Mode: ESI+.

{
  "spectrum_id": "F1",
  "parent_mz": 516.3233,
  "peak_list": [[113.060, 40.5], [114.063, 7.9], [115.075, 9.6], [127.075, 19.8], [263.047, 21.1, "C13H12O4P+"], [319.109, 41.7, "C17H20O4P+ (C13H27N lost)"], [342.207, 5.7], [375.172, 100.0, "C21H28O4P+ (C9H19N lost)"], [431.234, 38.9, "C25H36O4P+ (C5H11N lost)"], [487.297, 19.2, "C29H44O4P+ (CH3N lost)"]]
}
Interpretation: Ion formula probably C30H47NO4P+. This ion alone may not settle the call. Estimated probability 0.81. Retention 6.2 min.

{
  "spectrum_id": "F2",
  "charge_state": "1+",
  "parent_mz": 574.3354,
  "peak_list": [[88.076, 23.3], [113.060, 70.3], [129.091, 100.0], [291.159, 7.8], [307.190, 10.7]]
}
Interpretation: By mass alone: 129.091 C7H13O2+, 113.060 C6H9O2+, 88.076 C4H10NO+. Formula candidates: C25H53NO11P+ (97% of fragment height); C32H48NO8+ (97% of fragment height); C30H49NNaO8+ (97% of fragment height). Retention 6.2 min.

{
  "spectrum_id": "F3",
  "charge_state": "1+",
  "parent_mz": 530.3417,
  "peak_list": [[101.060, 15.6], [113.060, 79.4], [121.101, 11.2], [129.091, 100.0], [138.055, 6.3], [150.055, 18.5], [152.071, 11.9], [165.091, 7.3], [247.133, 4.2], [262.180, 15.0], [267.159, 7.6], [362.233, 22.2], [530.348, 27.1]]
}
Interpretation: By mass alone: 152.071 C8H10NO2+, 138.055 C7H8NO2+, 129.091 C7H13O2+, 121.101 C9H13+, 113.060 C6H9O2+, 101.060 C5H9O2+. Retention 6.3 min.

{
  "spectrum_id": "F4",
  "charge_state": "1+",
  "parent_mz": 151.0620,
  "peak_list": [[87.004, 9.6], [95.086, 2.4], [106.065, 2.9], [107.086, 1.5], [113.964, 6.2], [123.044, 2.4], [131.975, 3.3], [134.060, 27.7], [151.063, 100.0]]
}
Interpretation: By mass alone: 123.044 C7H7O2+, 106.065 C7H8N+. Retention 6.3 min.

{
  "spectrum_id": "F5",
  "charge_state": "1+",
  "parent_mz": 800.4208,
  "peak_list": [[113.060, 100.0, "C6H9O2+"], [153.091, 18.7, "C9H13O2+"], [161.096, 12.9, "C11H13O+"], [411.217, 5.6, "C25H31O5+"]]
}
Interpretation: Ion formula probably C43H62NO13+. Estimated probability 0.51. Retention 6.4 min.

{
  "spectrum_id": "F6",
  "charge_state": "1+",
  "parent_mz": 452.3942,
  "peak_list": [[89.060, 100.0], [101.060, 10.6, "C5H9O2+"], [119.070, 6.8, "C5H11O3+"], [133.086, 76.6], [151.097, 5.8, "C6H15O4+"], [177.112, 11.9], [195.123, 4.8, "C8H19O5+"], [211.117, 12.6, "C8H19O6+"], [239.149, 84.8, "C10H23O6+"], [452.389, 5.3, "precursor"]]
}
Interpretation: Likely CCCCCCCCCCCCCCOCCOCCOCCOCCOCCO or a close isomer (C24H50O6, [M+NH4]+). Likely class: Organooxygen compounds. Estimated probability 0.73. Retention 6.4 min.
Structure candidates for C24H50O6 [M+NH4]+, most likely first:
- CCCCCCCCCCCCCCOCCOCCOCCOCCOCCO (0.73)
- other (0.27)

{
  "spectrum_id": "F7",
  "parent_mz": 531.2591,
  "peak_list": [[101.060, 4.6, "C5H9O2+"], [113.060, 22.4, "C6H9O2+"], [114.063, 5.4], [121.101, 2.1, "C9H13+"], [129.091, 24.2, "C7H13O2+"], [130.094, 7.6], [138.055, 1.1], [143.070, 1.2, "C7H11O3+"], [150.055, 5.6], [151.058, 1.9], [152.071, 2.4], [165.091, 1.5, "C10H13O2+"], [262.180, 3.1], [263.185, 2.9, "C13H27O5+"], [267.159, 1.1, "C15H23O4+"], [362.232, 3.3], [363.236, 6.7], [531.262, 100.0, "precursor"]]
}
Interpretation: Ion formula probably C29H39O9+. A better scan would help confirm this. Estimated probability 0.88. Retention 6.3 min.

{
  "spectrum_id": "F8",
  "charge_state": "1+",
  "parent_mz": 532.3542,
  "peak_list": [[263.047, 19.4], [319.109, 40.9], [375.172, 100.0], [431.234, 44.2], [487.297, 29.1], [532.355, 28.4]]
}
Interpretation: Ion formula probably C31H48NO6+. What was isolated is the M+2 isotope of that ion. Retention 6.4 min.

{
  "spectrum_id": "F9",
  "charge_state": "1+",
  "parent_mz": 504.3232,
  "peak_list": [[263.046, 21.9, "C13H12O4P+"], [319.109, 42.6, "C17H20O4P+ (C12H27N lost)"], [375.172, 100.0, "C21H28O4P+ (C8H19N lost)"], [431.234, 46.3, "C25H36O4P+ (C4H11N lost)"], [487.297, 28.6, "C29H44O4P+ (NH3 lost)"]]
}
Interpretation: [M+NH4]+ of C29H43O4P; best candidate, uncertain: CC(C)(C)c1cc2c(c(C(C)(C)C)c1)OP(=O)(O)Oc1c(cc(C(C)(C)C)cc1C(C)(C)C)C2. Estimated probability 0.63. Retention 6.2 min.
Structure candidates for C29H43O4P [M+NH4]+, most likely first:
- CC(C)(C)c1cc2c(c(C(C)(C)C)c1)OP(=O)(O)Oc1c(cc(C(C)(C)C)cc1C(C)(C)C)C2 (0.63)
- other (0.37)

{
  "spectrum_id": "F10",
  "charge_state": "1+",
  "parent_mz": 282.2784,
  "peak_list": [[79.054, 4.5, "C6H7+"], [81.070, 23.8, "C6H9+"], [83.086, 44.2, "C6H11+ (C12H25NO lost)"], [85.101, 7.9, "C6H13+ (C12H23NO lost)"], [86.060, 5.9, "C4H8NO+ (C14H28 lost)"], [93.070, 10.0, "C7H9+ (C11H27NO lost)"], [95.086, 30.2, "C7H11+ (C11H25NO lost)"], [97.065, 12.4, "C6H9O+ (C12H27N lost)"], [97.101, 45.2, "C7H13+ (C11H23NO lost)"], [100.076, 16.1, "C5H10NO+ (C13H26 lost)"], [107.085, 12.2, "C8H11+ (C10H25NO lost)"], [109.101, 17.3, "C8H13+ (C10H23NO lost)"], [111.080, 14.1, "C7H11O+ (C11H25N lost)"], [111.117, 21.3, "C8H15+ (C10H21NO lost)"], [114.091, 16.8, "C6H12NO+ (C12H24 lost)"], [121.101, 20.3, "C9H13+ (C9H23NO lost)"], [123.117, 7.7, "C9H15+ (C9H21NO lost)"], [125.096, 9.7, "C8H13O+ (C10H23N lost)"], [125.132, 4.8, "C9H17+ (C9H19NO lost)"], [128.107, 10.7, "C7H14NO+ (C11H22 lost)"], [135.117, 27.0, "C10H15+ (C8H21NO lost)"], [137.132, 3.7, "C10H17+ (C8H19NO lost)"], [139.112, 6.6, "C9H15O+ (C9H21N lost)"], [142.123, 5.0, "C8H16NO+ (C10H20 lost)"], [149.132, 20.0, "C11H17+ (C7H19NO lost)"], [151.148, 4.8, "C11H19+ (C7H17NO lost)"], [153.127, 4.5, "C10H17O+ (C8H19N lost)"], [156.138, 4.6, "C9H18NO+ (C9H18 lost)"], [163.148, 12.2], [165.164, 4.1, "C12H21+ (C6H15NO lost)"], [167.143, 3.7, "C11H19O+ (C7H17N lost)"], [177.164, 6.8], [191.179, 4.9], [247.242, 39.8, "C18H31+ (H2O + NH3 lost)"], [265.252, 28.7, "C18H33O+ (NH3 lost)"], [282.279, 100.0, "precursor"]]
}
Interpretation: Tentatively the lipid FA 18:1 amide (C18H35NO, [M+H]+). Estimated probability 0.52. Retention 6.3 min.

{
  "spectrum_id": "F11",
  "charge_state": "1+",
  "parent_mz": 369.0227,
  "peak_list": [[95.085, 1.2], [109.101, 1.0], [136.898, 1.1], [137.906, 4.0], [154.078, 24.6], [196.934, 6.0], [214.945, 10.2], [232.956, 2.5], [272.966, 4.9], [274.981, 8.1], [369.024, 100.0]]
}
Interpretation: Reads as inorganic or metal-containing ion. Estimated probability 0.80. Retention 6.3 min.

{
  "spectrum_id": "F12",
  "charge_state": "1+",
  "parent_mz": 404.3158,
  "peak_list": [[107.049, 7.7, "C7H7O+"], [121.101, 4.4, "C9H13+"], [123.117, 13.6, "C9H15+"], [163.112, 100.0, "C11H15O+"], [219.174, 45.7, "C15H23O+ (C10H19NO2 lost)"], [229.159, 24.0, "C16H21O+ (C9H21NO2 lost)"], [257.153, 8.3], [281.247, 15.9, "C18H33O2+ (C7H9NO lost)"], [285.221, 18.7, "C20H29O+ (C5H13NO2 lost)"], [313.216, 11.5], [331.226, 5.4, "C21H31O3+ (C4H11N lost)"], [404.318, 6.8, "precursor"]]
}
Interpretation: Ion C25H42NO3+, likely [M+NH4]+ of C25H38O3; structure open. Estimated probability 0.75. Retention 6.3 min.

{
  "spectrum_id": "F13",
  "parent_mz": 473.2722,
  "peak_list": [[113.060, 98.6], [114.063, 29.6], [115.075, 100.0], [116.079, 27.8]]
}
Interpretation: Ion formula probably C27H38NO6+. What was isolated is the M+1 isotope of that ion. Estimated probability 0.57. Retention 6.1 min.

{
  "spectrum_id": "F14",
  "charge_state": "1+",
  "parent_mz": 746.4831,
  "peak_list": [[83.049, 37.2, "C5H7O+"], [101.060, 6.3, "C5H9O2+"], [107.049, 40.5, "C7H7O+"], [113.060, 13.1, "C6H9O2+"], [149.060, 40.8, "C9H9O2+"], [159.081, 5.8, "C11H11O+"], [163.112, 73.0, "C11H15O+"], [173.081, 60.1, "C8H13O4+"], [184.073, 19.2, "C9H12O4+•"], [203.107, 10.6, "C13H15O2+"], [205.122, 15.1, "C13H17O2+"], [215.092, 5.9, "C10H15O5+"], [219.174, 36.8, "C15H23O+"], [259.169, 100.0, "C17H23O2+"], [267.122, 69.0, "C14H19O5+"], [321.133, 85.0, "C17H21O6+"], [323.185, 45.6, "C18H27O5+"], [339.144, 49.0, "C17H23O7+"], [377.196, 66.0, "C21H29O6+"], [395.206, 61.1, "C21H31O7+"], [415.175, 34.0, "C23H27O7+"], [451.271, 5.9, "C25H39O7+"], [471.238, 31.2, "C27H35O7+"], [487.196, 90.3], [505.206, 17.1, "C26H33O10+"], [527.300, 36.9, "C31H43O7+"], [543.259, 76.0], [561.268, 8.2, "C30H41O10+ (C12H27N lost)"], [599.321, 85.6], [655.384, 9.4]]
}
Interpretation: Ion C42H68NO10+, likely [M+NH4]+ of C42H64O10; structure open. Likely class: Benzene and substituted derivatives. Estimated probability 0.88. Retention 6.4 min.
Structure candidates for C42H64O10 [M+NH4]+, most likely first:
- CC(C)(C)c1cc(CCC(=O)OCC(CO)(COC(=O)CCO)COC(=O)CCc2cc(C(C)(C)C)c(O)c(C(C)(C)C)c2)cc(C(C)(C)C)c1O (in silico) (0.06)
- CC(C)(C)c1cc(CCC(=O)OCC(CO)(COCCC(=O)O)COC(=O)CCc2cc(C(C)(C)C)c(O)c(C(C)(C)C)c2)cc(C(C)(C)C)c1O (in silico) (0.06)
- other (0.88)

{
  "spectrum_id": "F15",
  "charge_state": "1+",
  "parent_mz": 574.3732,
  "peak_list": [[83.049, 6.1, "C5H7O+"], [88.076, 25.0, "C4H10NO+"], [93.070, 5.0, "C7H9+"], [101.060, 82.9, "C5H9O2+"], [108.081, 4.9, "C7H10N+"], [121.101, 26.3, "C9H13+"], [134.060, 7.8, "C8H8NO+"], [145.086, 31.2, "C7H13O3+"], [152.071, 100.0, "C8H10NO2+"], [165.091, 13.8, "C10H13O2+"], [175.148, 9.1, "C13H19+"], [191.107, 4.6, "C12H15O2+"], [193.159, 22.2, "C13H21O+"], [199.096, 11.1, "C10H15O4+"], [203.143, 7.4, "C14H19O+"], [221.154, 21.7, "C14H21O2+"], [249.148, 10.3, "C15H21O3+"], [264.123, 5.1, "C14H18NO4+"], [264.196, 10.7, "C16H26NO2+"], [293.174, 5.2, "C17H25O4+"], [406.259, 8.9, "C23H36NO5+ (C10H16O2 lost)"], [574.377, 30.0, "precursor"]]
}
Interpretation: Ion C33H52NO7+, likely [M+H]+ of C33H51NO7; structure open. Estimated probability 0.78. Retention 6.4 min.

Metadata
Organism or sample type: Homo sapiens
MS platform: Q Exactive
Preparation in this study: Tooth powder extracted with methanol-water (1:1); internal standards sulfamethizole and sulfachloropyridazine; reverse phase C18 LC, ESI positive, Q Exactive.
Extract: methanol-water (1:1)
Clinical group: no disease reported
Method: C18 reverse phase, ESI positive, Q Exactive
Material: tooth powder
Study: phase2 1000 teeth
